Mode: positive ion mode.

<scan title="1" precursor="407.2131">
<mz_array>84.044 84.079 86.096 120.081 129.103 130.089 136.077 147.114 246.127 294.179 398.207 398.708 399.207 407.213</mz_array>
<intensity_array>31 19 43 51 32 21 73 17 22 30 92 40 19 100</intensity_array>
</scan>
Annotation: Fragments with one fitting formula: 130.089 C6H12NO2+, 86.096 C5H12N+. Commonly read as 86.096 (leucine or isoleucine immonium), though other structures fit. No confident formula. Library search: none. RT 2.5 min.

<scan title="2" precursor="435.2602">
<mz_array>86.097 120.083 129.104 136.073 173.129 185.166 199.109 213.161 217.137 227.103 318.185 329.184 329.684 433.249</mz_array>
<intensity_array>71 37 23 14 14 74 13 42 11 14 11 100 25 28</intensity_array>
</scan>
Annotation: Fragments with one fitting formula: 129.104 C6H13N2O+, 86.097 C5H12N+. Commonly read as 86.097 (leucine or isoleucine immonium), though other structures fit. No confident formula. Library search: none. RT 2.5 min.

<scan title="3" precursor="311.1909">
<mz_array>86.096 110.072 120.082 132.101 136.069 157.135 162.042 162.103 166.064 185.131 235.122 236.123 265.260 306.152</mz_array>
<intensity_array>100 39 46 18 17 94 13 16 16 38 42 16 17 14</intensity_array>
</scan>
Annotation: Fragments with one fitting formula: 120.082 C8H10N+, 86.096 C5H12N+. Commonly read as 120.082 (phenylalanine immonium), 86.096 (leucine or isoleucine immonium), though other structures fit. No confident formula. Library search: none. RT 2.5 min.

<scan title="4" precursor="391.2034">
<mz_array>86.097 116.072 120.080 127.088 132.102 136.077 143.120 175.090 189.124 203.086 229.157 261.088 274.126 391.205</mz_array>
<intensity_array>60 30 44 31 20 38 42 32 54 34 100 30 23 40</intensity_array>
<label>"C5H12N+" "C5H10NO2+" "C8H10N+" "C6H11N2O+" "C6H14NO2+" "C8H10NO+" "C7H15N2O+" "C7H15N2OS+" "C8H17N2O3+" "" "C11H21N2O3+" "" "" "precursor"</label>
</scan>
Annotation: Likely formula C16H30N4O5S ([M+H]+, ion C16H31N4O5S+). RT 2.5 min.
Chance of each structure for C16H30N4O5S [M+H]+: CCC(C)C(NC(=O)CNC(=O)C(CCSC)NC(=O)C(C)N)C(=O)O (in silico) 0.06 | CCC(C)C(NC(=O)CNC(=O)C(CCSC)NC(=O)CCN)C(=O)O 0.06 | other 0.88

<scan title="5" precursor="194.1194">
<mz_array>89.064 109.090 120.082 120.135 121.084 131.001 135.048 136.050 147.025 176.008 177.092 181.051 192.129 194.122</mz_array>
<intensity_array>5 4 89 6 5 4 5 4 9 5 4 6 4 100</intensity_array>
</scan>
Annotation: Candidate ion formulas, none certain: C11H16NO2+, score 0.52. Top candidate: [M+H]+ of C11H15NO2. Assuming C11H16NO2+: assigned ions: 177.092 C11H13O2+, 120.082 C8H10N+. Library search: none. RT 2.6 min.

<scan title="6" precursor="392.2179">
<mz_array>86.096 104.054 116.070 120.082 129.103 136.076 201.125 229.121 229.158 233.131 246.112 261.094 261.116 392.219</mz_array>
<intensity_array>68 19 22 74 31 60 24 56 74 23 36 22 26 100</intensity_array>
<label>"C5H12N+" "" "C5H10NO2+" "C8H10N+" "C6H13N2O+" "C8H10NO+" "C9H17N2O3+" "C10H17N2O4+" "C11H21N2O3+" "C13H17N2O2+" "C14H16NO3+" "" "" "precursor"</label>
</scan>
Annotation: Tentative composition C20H30N3O5+. A better scan would help confirm this. RT 2.6 min.
Chance of each structure for C20H29N3O5 [M+H]+: Tyr-Pro-Ile, CCC(C)C(NC(=O)C1CCCN1C(=O)C(N)Cc1ccc(O)cc1)C(=O)O 0.15 | Tyr-Pro-Leu, CC(C)CC(NC(=O)C1CCCN1C(=O)C(N)Cc1ccc(O)cc1)C(=O)O 0.05 | Leu-Tyr-Pro, CC(C)CC(N)C(=O)NC(Cc1ccc(O)cc1)C(=O)N1CCCC1C(=O)O 0.04 | Tyr-Leu-Pro, CC(C)CC(NC(=O)C(N)Cc1ccc(O)cc1)C(=O)N1CCCC1C(=O)O 0.03 | Ile-Tyr-Pro, CCC(C)C(N)C(=O)NC(Cc1ccc(O)cc1)C(=O)N1CCCC1C(=O)O 0.03 | other 0.70

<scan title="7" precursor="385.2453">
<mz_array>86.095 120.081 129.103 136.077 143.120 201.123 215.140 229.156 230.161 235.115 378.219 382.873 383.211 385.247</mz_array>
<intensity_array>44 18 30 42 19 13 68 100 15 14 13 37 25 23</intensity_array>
<label>"C5H12N+" "C8H10N+" "C6H13N2O+" "C8H10NO+" "C7H15N2O+" "C9H17N2O3+" "C10H19N2O3+" "C11H21N2O3+" "" "" "" "" "" "precursor"</label>
</scan>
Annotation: Likely formula C18H32N4O5 ([M+H]+, ion C18H33N4O5+). RT 2.6 min.

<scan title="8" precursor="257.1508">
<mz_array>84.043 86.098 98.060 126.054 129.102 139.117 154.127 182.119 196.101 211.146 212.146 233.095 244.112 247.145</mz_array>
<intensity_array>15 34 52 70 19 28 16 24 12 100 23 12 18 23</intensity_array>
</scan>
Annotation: Neutral losses: CH2O2 to 211.146, C2H5NO2 to 182.119. Candidate ion formulas, none certain: C12H21N2O4+, score 0.81. Top candidate: [M+H]+ of C12H20N2O4. Assuming C12H21N2O4+: main product ions: 211.146 C11H19N2O2+, 182.119 C10H16NO2+, 129.102 C6H13N2O+, 126.054 C6H8NO2+, 98.060 C5H8NO+, 86.098 C5H12N+, 84.043 C4H6NO+. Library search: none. RT 2.6 min.

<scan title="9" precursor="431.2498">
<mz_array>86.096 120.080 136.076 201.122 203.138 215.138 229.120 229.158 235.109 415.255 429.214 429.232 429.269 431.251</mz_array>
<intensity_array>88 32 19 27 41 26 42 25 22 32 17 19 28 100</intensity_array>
<label>"C5H12N+" "C8H10N+" "C8H10NO+" "" "C9H19N2O3+" "C10H19N2O3+" "C10H17N2O4+" "" "C12H15N2O3+" "" "" "" "" "precursor"</label>
</scan>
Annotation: Likely formula C19H34N4O7 ([M+H]+, ion C19H35N4O7+). A better scan would help confirm this. RT 2.6 min.

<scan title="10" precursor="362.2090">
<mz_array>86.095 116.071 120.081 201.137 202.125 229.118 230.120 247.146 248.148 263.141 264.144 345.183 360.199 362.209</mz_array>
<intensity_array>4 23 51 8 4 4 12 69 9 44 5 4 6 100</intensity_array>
<label>"C5H12N+" "C5H10NO2+" "C8H10N+" "" "C13H16NO+" "C10H17N2O4+" "C14H16NO2+" "C14H19N2O2+" "" "C14H19N2O3+ loss of C5H9NO" "" "C19H25N2O4+ loss of NH3" "" "precursor"</label>
</scan>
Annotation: Tentatively Val-Phe-Pro, CC(C)C(N)C(=O)NC(Cc1ccccc1)C(=O)N1CCCC1C(=O)O or a related isomer (C19H27N3O4, [M+H]+). RT 2.6 min.

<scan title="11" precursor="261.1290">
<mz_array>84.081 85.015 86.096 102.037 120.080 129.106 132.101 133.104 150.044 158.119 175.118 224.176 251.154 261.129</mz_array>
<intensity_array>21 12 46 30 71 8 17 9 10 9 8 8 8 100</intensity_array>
<label>"C5H10N+" "" "C5H12N+" "C4H8NS+" "C8H10N+" "" "C6H14NO2+" "C7H17S+" "" "C8H16NO2+" "" "" "" "precursor"</label>
</scan>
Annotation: Tentative composition C11H21N2O3S+. A better scan would help confirm this. RT 2.6 min.

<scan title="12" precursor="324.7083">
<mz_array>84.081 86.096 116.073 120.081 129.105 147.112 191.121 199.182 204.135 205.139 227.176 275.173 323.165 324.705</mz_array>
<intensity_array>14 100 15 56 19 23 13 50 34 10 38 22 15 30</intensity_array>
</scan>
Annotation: Fragments with one fitting formula: 86.096 C5H12N+, 84.081 C5H10N+. Commonly read as 86.096 (leucine or isoleucine immonium), though other structures fit. No confident formula. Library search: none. RT 2.6 min.

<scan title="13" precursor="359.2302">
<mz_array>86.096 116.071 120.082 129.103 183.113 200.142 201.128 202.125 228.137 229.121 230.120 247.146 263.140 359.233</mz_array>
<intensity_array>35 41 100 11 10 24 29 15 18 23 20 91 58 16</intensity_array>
<label>"C5H12N+" "C5H10NO2+" "C8H10N+" "C6H13N2O+" "C9H15N2O2+" "" "C14H17O+" "C13H16NO+" "" "C10H17N2O4+" "C14H16NO2+" "C14H19N2O2+" "C14H19N2O3+ loss of C2H12N2O2" "precursor"</label>
</scan>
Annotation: Tentative composition C16H31N4O5+. RT 2.6 min.

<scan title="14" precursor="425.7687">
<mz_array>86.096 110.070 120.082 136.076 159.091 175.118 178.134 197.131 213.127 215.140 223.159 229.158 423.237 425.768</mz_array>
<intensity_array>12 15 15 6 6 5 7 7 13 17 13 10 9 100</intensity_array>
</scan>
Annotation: Fragments with one fitting formula: 120.082 C8H10N+, 86.096 C5H12N+. Commonly read as 120.082 (phenylalanine immonium), 86.096 (leucine or isoleucine immonium), though other structures fit. No confident formula. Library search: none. RT 2.7 min.

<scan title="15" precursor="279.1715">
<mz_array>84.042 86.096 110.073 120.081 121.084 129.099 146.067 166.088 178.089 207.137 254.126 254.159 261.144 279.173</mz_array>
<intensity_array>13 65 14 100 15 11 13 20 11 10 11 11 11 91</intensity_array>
<label>"" "C5H12N+" "" "C8H10N+" "" "" "" "C9H12NO2+" "C10H12NO2+" "" "" "" "" "precursor"</label>
</scan>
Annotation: Tentatively H-Leu-Phe-OH, CC(C)CC(N)C(=O)NC(Cc1ccccc1)C(=O)O or a related isomer (C15H22N2O3, [M+H]+). Class: Carboxylic acids and derivatives. RT 2.7 min.
Chance of each structure for C15H22N2O3 [M+H]+: H-Leu-Phe-OH, CC(C)CC(N)C(=O)NC(Cc1ccccc1)C(=O)O 0.15 | 2-(2-aminohexanoylamino)-3-phenylpropanoic acid, CCCCC(N)C(=O)NC(Cc1ccccc1)C(=O)O 0.05 | H-Ile-Phe, CCC(C)C(N)C(=O)NC(Cc1ccccc1)C(=O)O 0.04 | other 0.76

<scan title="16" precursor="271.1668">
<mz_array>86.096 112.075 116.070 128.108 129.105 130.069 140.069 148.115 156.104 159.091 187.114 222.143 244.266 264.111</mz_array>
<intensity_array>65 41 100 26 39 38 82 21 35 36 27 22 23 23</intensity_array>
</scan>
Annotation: Tentative composition C13H23N2O4+. A better scan would help confirm this. RT 2.7 min.

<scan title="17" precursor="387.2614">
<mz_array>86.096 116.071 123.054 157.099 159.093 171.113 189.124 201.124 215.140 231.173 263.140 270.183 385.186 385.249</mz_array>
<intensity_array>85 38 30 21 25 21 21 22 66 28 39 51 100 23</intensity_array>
<label>"C5H12N+" "C5H10NO2+" "" "C7H13N2O2+" "C10H11N2+" "C8H15N2O2+" "C8H17N2O3+" "C9H17N2O3+" "C10H19N2O3+" "C11H23N2O3+" "" "C13H24N3O3+" "" ""</label>
</scan>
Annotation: Tentative composition C18H35N4O5+. This ion alone may not settle the call. RT 2.7 min.

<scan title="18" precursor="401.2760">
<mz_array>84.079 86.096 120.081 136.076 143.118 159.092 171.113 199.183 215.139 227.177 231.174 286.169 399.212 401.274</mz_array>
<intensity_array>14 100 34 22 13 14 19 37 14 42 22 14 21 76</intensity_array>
<label>"" "C5H12N+" "C8H10N+" "C8H10NO+" "C7H15N2O+" "C10H11N2+" "C8H15N2O2+" "C11H23N2O+" "C10H19N2O3+" "C12H23N2O2+" "C16H23O+" "" "" "precursor"</label>
</scan>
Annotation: Likely formula C19H36N4O5 ([M+H]+, ion C19H37N4O5+). A better scan would help confirm this. RT 2.7 min.

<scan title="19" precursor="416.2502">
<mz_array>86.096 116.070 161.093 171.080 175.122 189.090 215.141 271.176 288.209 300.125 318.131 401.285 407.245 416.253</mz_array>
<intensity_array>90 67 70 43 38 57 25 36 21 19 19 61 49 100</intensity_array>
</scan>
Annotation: Fragments with one fitting formula: 116.070 C5H10NO2+, 86.096 C5H12N+. Commonly read as 86.096 (leucine or isoleucine immonium), though other structures fit. No confident formula. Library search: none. RT 2.8 min.

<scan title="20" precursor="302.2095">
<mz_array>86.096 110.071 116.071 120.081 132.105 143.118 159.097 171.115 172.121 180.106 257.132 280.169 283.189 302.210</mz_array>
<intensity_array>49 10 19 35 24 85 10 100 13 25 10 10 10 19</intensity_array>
<label>"C5H12N+" "C5H8N3+" "C5H10NO2+" "C8H10N+" "" "C7H15N2O+" "" "C8H15N2O2+" "" "" "" "" "" "precursor"</label>
</scan>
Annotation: Likely formula C14H27N3O4 ([M+H]+, ion C14H28N3O4+). A better scan would help confirm this. RT 2.8 min.
Chance of each structure for C14H27N3O4 [M+H]+: Gly-Leu-Ile, CCC(C)C(NC(=O)C(CC(C)C)NC(=O)CN)C(=O)O 0.06 | Gly-Leu-Leu, CC(C)CC(NC(=O)C(CC(C)C)NC(=O)CN)C(=O)O 0.05 | CC(C)CC(N)C(=O)NCC(=O)NC(CC(C)C)C(=O)O 0.04 | Gly-Ile-Leu, CCC(C)C(NC(=O)CN)C(=O)NC(CC(C)C)C(=O)O 0.04 | Gly-Ile-Ile, CCC(C)C(NC(=O)C(NC(=O)CN)C(C)CC)C(=O)O 0.04 | other 0.77

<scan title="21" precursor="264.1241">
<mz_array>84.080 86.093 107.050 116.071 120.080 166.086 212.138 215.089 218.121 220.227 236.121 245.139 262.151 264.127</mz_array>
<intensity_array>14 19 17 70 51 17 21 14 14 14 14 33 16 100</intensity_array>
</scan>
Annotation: Likely formula C14H17NO4 ([M+H]+, ion C14H18NO4+). RT 2.8 min.

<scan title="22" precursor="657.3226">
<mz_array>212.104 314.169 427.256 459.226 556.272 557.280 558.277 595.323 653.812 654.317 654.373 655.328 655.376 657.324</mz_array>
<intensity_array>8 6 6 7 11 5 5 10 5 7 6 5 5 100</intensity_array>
<label>"" "" "" "" "" "" "" "C29H44N6NaO6+ loss of CH2O3" "" "" "" "" "" "precursor"</label>
</scan>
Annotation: Tentative composition C30H46N6NaO9+. This ion alone may not settle the call. RT 2.8 min.

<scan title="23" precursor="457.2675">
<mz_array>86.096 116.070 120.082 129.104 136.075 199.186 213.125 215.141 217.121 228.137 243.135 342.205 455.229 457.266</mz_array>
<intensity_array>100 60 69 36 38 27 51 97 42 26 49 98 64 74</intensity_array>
<label>"C5H12N+" "C5H10NO2+" "C8H10N+" "C6H13N2O+" "" "" "C10H17N2O3+" "C10H19N2O3+" "C9H17N2O4+" "C10H18N3O3+" "C11H19N2O4+" "C16H28N3O5+" "" "precursor"</label>
</scan>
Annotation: Likely formula C21H36N4O7 ([M+H]+, ion C21H37N4O7+). RT 2.9 min.

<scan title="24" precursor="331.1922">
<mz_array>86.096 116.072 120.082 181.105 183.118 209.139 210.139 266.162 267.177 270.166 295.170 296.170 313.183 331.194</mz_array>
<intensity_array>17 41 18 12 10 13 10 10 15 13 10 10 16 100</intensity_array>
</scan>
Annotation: Neutral losses: H2O to 313.183, 2 H2O to 295.170, CH2O2 + H2O to 267.177. Fragments with one fitting formula: 120.082 C8H10N+, 116.072 C5H10NO2+, 86.096 C5H12N+. Commonly read as 120.082 (phenylalanine immonium), 86.096 (leucine or isoleucine immonium), though other structures fit. No confident formula. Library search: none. RT 2.9 min.

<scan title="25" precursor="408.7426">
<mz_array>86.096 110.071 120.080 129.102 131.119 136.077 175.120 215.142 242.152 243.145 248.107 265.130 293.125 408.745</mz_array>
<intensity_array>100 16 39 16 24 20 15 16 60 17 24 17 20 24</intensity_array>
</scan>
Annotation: Fragments with one fitting formula: 86.096 C5H12N+. Commonly read as 86.096 (leucine or isoleucine immonium), though other structures fit. No confident formula. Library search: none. RT 2.9 min.

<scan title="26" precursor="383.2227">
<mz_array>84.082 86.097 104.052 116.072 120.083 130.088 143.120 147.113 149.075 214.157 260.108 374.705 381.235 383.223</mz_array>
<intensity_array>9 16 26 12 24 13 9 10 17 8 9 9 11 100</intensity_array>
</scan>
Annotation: Fragments with one fitting formula: 143.120 C7H15N2O+, 116.072 C5H10NO2+, 86.097 C5H12N+, 84.082 C5H10N+. Commonly read as 86.097 (leucine or isoleucine immonium), 84.082 (lysine or pipecolate immonium), though other structures fit. No confident formula. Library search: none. RT 2.9 min.

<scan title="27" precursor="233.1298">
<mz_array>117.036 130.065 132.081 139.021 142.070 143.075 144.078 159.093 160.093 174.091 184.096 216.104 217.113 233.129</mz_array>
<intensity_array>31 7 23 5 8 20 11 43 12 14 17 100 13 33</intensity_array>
<label>"" "C9H8N+" "C9H10N+" "" "" "" "" "C10H11N2+ loss of C3H6O2" "" "C11H12NO+ loss of C2H5NO" "" "C13H14NO2+ loss of NH3" "" "precursor"</label>
</scan>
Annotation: [M+H]+ of C13H16N2O2; best candidate, uncertain: Tryptophan ethyl ester, CCOC(=O)C(N)Cc1c[nH]c2ccccc12. RT 2.9 min.
Chance of each structure for C13H16N2O2 [M+H]+: Tryptophan ethyl ester, CCOC(=O)C(N)Cc1c[nH]c2ccccc12 0.63 | other 0.37

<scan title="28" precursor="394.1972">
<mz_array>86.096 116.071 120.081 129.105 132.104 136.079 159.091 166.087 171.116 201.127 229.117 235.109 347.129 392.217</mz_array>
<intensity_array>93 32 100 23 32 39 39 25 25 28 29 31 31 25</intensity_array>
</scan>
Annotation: Fragments with one fitting formula: 132.104 C6H14NO2+, 116.071 C5H10NO2+, 86.096 C5H12N+. Commonly read as 86.096 (leucine or isoleucine immonium), though other structures fit. No confident formula. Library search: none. RT 2.9 min.

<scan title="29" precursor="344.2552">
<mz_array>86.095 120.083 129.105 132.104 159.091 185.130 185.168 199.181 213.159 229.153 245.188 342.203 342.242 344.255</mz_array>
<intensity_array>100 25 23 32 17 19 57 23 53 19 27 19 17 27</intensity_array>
<label>"" "" "" "C6H14NO2+" "C10H11N2+" "C9H17N2O2+" "C10H21N2O+" "C11H23N2O+" "C11H21N2O2+" "" "C12H25N2O3+ loss of C5H9NO" "" "" "precursor"</label>
</scan>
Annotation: Tentative composition C17H34N3O4+. A better scan would help confirm this. RT 2.9 min.
Chance of each structure for C17H33N3O4 [M+H]+: Ile-Val-Ile, CCC(C)C(N)C(=O)NC(C(=O)NC(C(=O)O)C(C)CC)C(C)C 0.14 | Leu-Val-Ile, CCC(C)C(NC(=O)C(NC(=O)C(N)CC(C)C)C(C)C)C(=O)O 0.05 | Leu-Val-Leu, CC(C)CC(N)C(=O)NC(C(=O)NC(CC(C)C)C(=O)O)C(C)C 0.04 | Val-Ile-Ile, CCC(C)C(NC(=O)C(NC(=O)C(N)C(C)C)C(C)CC)C(=O)O 0.04 | Ile-Val-Leu, CCC(C)C(N)C(=O)NC(C(=O)NC(CC(C)C)C(=O)O)C(C)C 0.03 | other 0.70

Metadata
Species: Mus musculus
MS platform: maXis
Study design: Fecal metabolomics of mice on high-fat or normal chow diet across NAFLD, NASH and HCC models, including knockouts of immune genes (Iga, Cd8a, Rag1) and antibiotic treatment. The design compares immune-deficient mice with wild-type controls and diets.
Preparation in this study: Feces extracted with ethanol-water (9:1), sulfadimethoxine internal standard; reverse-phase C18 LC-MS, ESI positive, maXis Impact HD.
Strain: C57Bl/6
Antibiotics: none
Method: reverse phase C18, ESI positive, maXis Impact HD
Health: NASH, obese, no b or t cells
Extract: ethanol-water (9:1)
Treatment: high-fat diet
Time: 6 months
Material: feces
Study: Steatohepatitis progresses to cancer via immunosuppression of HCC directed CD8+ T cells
